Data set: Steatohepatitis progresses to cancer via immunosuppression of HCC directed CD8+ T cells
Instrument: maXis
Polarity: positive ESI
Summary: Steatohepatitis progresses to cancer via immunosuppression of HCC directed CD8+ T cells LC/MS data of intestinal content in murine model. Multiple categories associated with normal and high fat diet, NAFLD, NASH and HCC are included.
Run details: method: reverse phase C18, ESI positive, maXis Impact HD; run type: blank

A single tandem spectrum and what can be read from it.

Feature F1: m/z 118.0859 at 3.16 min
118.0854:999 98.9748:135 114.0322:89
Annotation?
Ion formula C5H12NO2+; adduct and structure open.
